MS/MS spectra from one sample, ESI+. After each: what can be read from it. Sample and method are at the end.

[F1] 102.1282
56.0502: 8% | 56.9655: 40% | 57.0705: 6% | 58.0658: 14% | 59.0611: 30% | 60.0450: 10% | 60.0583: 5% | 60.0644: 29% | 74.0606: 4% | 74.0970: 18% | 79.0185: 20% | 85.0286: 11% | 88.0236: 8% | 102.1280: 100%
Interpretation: Tentative composition C6H16N+. Retention 9.2 min.

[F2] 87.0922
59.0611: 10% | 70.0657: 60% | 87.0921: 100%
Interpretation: C4H11N2+; most likely C4H10N2 as [M+H]+. No structure assigned. (p = 0.87). Retention 9.2 min.
Annotated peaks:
  59.0611 C2H7N2+
  70.0657 C4H8N+
  87.0921 C4H11N2+ (precursor)

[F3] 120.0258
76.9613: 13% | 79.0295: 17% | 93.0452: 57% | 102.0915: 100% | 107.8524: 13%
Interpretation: Unknown. Retention 9.3 min.

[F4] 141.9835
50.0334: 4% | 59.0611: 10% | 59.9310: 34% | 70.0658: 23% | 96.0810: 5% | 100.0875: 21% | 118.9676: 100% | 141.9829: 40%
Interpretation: Not annotated. Retention 9.3 min.

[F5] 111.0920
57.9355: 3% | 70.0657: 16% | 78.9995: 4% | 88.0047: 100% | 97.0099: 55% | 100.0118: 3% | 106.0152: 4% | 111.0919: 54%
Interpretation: Tentative composition C6H11N2+. May be an in-source fragment. Some main peaks are unassigned, so the spectrum may be mixed. Retention 9.3 min.

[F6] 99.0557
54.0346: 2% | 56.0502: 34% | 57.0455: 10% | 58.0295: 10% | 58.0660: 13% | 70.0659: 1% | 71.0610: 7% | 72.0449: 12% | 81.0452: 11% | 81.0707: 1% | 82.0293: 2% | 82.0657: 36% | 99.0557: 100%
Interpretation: C4H7N2O+; most likely C4H6N2O as [M+H]+. No structure assigned. (p = 0.87). Retention 9.4 min.
Annotated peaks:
  54.0346 C3H4N+
  56.0502 C3H6N+
  57.0455 C2H5N2+
  58.0295 C2H4NO+
  71.0610 C3H7N2+
  72.0449 C3H6NO+
  81.0452 C4H5N2+
  82.0293 C4H4NO+
  99.0557 C4H7N2O+ (precursor)

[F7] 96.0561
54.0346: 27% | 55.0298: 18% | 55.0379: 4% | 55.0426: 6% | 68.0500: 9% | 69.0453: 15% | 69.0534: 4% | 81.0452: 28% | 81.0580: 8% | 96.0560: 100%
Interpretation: Tentative composition C4H6N3+. (p = 0.70). Retention 9.4 min.
Candidates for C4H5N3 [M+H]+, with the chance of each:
  2-aminopyrimidine, Nc1ncccn1: 0.14
  not listed: 0.86
Annotated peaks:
  54.0346 C3H4N+
  55.0298 C2H3N2+
  69.0453 C3H5N2+
  96.0560 C4H6N3+ (precursor)

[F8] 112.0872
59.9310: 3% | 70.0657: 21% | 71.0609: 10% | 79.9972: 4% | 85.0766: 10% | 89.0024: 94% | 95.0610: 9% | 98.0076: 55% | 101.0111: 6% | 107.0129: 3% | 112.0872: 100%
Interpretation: C5H10N3+; most likely C5H9N3 as [M+H]+. No structure assigned. Retention 9.4 min.

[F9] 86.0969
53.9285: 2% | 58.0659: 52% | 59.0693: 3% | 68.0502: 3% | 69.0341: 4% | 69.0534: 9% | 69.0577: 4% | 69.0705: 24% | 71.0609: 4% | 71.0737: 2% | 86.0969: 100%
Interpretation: C5H12N+; most likely C5H11N as [M+H]+. No structure assigned. (p = 0.76). Retention 9.4 min.
Candidates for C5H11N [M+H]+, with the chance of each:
  pentan-3-imine, CCC(=N)CC: 0.06
  pentan-2-imine, CCCC(C)=N: 0.04
  not listed: 0.90
Annotated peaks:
  58.0659 C3H8N+
  69.0705 C5H9+
  86.0969 C5H12N+ (precursor)

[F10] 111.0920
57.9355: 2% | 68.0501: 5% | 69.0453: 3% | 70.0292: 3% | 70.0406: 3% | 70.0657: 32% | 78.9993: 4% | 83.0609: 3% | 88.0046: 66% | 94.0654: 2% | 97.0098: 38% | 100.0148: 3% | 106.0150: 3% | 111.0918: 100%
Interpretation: The ion is C6H11N2+. Retention 9.5 min.

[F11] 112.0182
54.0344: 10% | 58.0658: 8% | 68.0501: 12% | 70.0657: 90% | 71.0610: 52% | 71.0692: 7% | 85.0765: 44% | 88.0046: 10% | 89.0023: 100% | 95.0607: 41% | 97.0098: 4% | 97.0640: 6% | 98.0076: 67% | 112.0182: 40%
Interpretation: Unknown. Retention 9.6 min.

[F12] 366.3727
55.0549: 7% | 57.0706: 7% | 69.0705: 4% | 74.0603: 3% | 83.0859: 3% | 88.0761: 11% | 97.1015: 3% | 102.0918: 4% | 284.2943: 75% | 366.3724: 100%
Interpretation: [M+H]+ of C24H47NO; probably N-cyclohexyloctadecanamide, CCCCCCCCCCCCCCCCCC(=O)NC1CCCCC1 or a near isomer. (p = 0.71). Retention 9.6 min.
Candidates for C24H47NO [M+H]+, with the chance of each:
  N-cyclohexyloctadecanamide, CCCCCCCCCCCCCCCCCC(=O)NC1CCCCC1: 0.71
  not listed: 0.29
Annotated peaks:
  55.0549 C4H7+
  57.0706 C4H9+
  69.0705 C5H9+
  88.0761 C4H10NO+
  102.0918 C5H12NO+
  284.2943 C18H38NO+
  366.3724 C24H48NO+ (precursor)

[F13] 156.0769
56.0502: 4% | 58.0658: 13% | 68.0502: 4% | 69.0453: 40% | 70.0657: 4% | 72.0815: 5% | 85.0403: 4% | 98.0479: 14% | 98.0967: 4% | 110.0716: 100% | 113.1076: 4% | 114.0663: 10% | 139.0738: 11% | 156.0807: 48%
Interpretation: Likely histidine, NC(Cc1c[nH]cn1)C(=O)O (C6H9N3O2, [M+H]+). (p = 0.76). Retention 9.6 min.
Candidates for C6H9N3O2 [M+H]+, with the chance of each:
  histidine, NC(Cc1c[nH]cn1)C(=O)O: 0.76
  not listed: 0.24
Annotated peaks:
  56.0502 C3H6N+
  58.0658 C3H8N+
  68.0502 C4H6N+
  69.0453 C3H5N2+
  70.0657 C4H8N+
  72.0815 C4H10N+
  85.0403 C3H5N2O+
  110.0716 C5H8N3+ histidine immonium
  114.0663 C4H8N3O+
  139.0738 C6H9N3O+•

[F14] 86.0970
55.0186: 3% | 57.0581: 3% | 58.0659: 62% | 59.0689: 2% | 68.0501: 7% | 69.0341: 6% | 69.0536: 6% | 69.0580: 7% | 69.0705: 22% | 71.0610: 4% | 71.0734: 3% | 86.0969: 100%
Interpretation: C5H12N+; most likely C5H11N as [M+H]+. No structure assigned. (p = 0.78). Retention 9.6 min.
Annotated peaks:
  58.0659 C3H8N+
  69.0705 C5H9+
  86.0969 C5H12N+ (precursor)

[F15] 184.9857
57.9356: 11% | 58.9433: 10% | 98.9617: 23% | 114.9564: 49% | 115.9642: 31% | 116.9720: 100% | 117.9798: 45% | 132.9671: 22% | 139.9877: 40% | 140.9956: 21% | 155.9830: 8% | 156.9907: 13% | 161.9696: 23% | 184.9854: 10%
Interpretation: Reads as inorganic or metal-containing ion. (p = 0.80). Retention 9.6 min.

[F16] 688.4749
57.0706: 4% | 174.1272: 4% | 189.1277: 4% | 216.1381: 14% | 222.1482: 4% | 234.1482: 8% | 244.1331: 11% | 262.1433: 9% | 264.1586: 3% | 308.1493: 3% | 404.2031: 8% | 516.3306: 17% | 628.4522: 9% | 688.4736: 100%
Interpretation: Tentative composition C38H67NNaO8+. This ion alone may not settle the call. (p = 0.59). Retention 9.7 min.
Annotated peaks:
  57.0706 C4H9+
  189.1277 C13H17O+
  216.1381 C14H18NO+
  222.1482 C11H21NNaO2+
  234.1482 C12H21NNaO2+
  244.1331 C15H18NO2+
  264.1586 C13H23NNaO3+
  516.3306 C28H47NNaO6+
  688.4736 C38H67NNaO8+ (precursor)

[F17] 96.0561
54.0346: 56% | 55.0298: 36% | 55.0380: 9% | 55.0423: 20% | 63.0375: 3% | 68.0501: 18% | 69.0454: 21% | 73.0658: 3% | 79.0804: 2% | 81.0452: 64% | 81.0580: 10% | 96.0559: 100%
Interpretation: Tentative composition C4H6N3+. (p = 0.70). Retention 9.7 min.
Candidates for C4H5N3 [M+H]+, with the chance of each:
  2-aminopyrimidine, Nc1ncccn1: 0.14
  not listed: 0.86
Annotated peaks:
  54.0346 C3H4N+
  55.0298 C2H3N2+
  69.0454 C3H5N2+
  96.0559 C4H6N3+ (precursor)

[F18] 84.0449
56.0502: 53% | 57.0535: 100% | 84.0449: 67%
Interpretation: Tentative composition C4H6NO+. The call may need more than this one scan. Retention 9.7 min.

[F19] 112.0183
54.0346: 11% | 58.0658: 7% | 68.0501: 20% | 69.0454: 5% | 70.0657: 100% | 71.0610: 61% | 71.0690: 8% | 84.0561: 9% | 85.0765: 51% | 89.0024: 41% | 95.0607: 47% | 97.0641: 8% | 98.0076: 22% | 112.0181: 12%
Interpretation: Unassigned. Retention 9.8 min.

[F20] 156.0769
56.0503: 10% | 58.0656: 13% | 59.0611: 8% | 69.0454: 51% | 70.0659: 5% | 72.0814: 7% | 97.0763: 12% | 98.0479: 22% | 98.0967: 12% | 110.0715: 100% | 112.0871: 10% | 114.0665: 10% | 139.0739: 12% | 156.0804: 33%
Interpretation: Likely histidine, NC(Cc1c[nH]cn1)C(=O)O (C6H9N3O2, [M+H]+). (p = 0.75). Retention 9.8 min.
Candidates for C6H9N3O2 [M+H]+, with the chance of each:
  histidine, NC(Cc1c[nH]cn1)C(=O)O: 0.75
  not listed: 0.25
Annotated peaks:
  56.0503 C3H6N+
  58.0656 C3H8N+
  59.0611 C2H7N2+
  69.0454 C3H5N2+
  70.0659 C4H8N+
  72.0814 C4H10N+
  97.0763 C5H9N2+
  110.0715 C5H8N3+ histidine immonium
  112.0871 C5H10N3+
  114.0665 C4H8N3O+
  139.0739 C6H9N3O+•

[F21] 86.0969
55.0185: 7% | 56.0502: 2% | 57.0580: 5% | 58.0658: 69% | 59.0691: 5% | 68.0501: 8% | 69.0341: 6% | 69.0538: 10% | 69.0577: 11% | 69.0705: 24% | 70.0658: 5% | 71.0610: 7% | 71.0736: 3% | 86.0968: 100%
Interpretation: C5H12N+; most likely C5H11N as [M+H]+. No structure assigned. (p = 0.78). Retention 9.8 min.
Candidates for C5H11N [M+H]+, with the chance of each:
  pentan-3-imine, CCC(=N)CC: 0.06
  pentan-2-imine, CCCC(C)=N: 0.04
  not listed: 0.90
Annotated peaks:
  58.0658 C3H8N+
  69.0705 C5H9+
  70.0658 C4H8N+
  86.0968 C5H12N+ (precursor)

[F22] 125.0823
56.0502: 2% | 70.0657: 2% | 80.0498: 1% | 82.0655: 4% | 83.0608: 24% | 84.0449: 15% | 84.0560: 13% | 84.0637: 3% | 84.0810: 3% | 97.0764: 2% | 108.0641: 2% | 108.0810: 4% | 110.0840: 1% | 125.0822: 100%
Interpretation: By mass alone: 108.0810 C7H10N+, 97.0764 C5H9N2+, 84.0810 C5H10N+, 84.0449 C4H6NO+, 83.0608 C4H7N2+, 82.0655 C5H8N+, 70.0657 C4H8N+, 56.0502 C3H6N+. Commonly read as 84.0449 (glutamate or glutamine fragment), though other structures fit. Retention 9.8 min.

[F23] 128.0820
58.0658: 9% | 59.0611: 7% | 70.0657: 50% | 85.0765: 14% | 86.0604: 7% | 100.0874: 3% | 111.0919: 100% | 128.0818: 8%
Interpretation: Tentative composition C5H10N3O+. Some main peaks are unassigned, so the spectrum may be mixed. Retention 9.8 min.

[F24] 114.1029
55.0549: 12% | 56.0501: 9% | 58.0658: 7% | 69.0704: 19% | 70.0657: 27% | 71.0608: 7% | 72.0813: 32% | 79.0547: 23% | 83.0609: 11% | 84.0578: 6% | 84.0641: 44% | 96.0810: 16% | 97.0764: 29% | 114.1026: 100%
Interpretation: The ion is C5H12N3+. (p = 0.99). Retention 9.9 min.
Annotated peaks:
  55.0549 C4H7+
  56.0501 C3H6N+
  58.0658 C3H8N+
  70.0657 C4H8N+
  71.0608 C3H7N2+
  72.0813 C4H10N+
  83.0609 C4H7N2+
  97.0764 C5H9N2+
  114.1026 C5H12N3+ (precursor)

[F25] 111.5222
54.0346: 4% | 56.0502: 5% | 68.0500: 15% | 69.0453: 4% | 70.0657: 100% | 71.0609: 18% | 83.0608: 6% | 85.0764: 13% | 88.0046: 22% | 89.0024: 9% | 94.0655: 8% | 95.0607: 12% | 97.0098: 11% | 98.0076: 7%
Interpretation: Unknown. Retention 9.9 min.

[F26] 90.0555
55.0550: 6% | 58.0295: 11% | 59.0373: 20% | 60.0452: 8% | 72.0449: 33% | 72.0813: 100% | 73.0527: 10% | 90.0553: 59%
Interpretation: Tentative composition C3H8NO2+. Retention 9.9 min.

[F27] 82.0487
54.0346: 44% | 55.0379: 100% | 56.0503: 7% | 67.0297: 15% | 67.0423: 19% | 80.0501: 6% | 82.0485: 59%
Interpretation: Neutral losses: HCN to 55.0379. Retention 9.9 min.

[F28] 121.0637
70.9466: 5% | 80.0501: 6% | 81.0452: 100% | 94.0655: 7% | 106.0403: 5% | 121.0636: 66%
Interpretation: By mass alone: 106.0403 C5H4N3+, 81.0452 C4H5N2+, 80.0501 C5H6N+. Retention 9.9 min.

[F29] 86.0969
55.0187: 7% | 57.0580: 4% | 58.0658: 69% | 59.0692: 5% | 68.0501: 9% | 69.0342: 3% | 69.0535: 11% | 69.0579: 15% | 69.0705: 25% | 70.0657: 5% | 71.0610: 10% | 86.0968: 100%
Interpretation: C5H12N+; most likely C5H11N as [M+H]+. No structure assigned. (p = 0.78). Retention 10.0 min.
Candidates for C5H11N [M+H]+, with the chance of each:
  pentan-3-imine, CCC(=N)CC: 0.06
  pentan-2-imine, CCCC(C)=N: 0.04
  not listed: 0.90
Annotated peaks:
  58.0658 C3H8N+
  69.0705 C5H9+
  70.0657 C4H8N+
  86.0968 C5H12N+ (precursor)

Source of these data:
Acquired on: Q Exactive Plus
Material: backyard soil
Method: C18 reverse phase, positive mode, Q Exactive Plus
State: MO
Setting: city: Blue Springs
Extract: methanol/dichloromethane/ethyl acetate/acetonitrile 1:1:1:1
Dataset: Universtiy of Oklahoma USA soils 2019
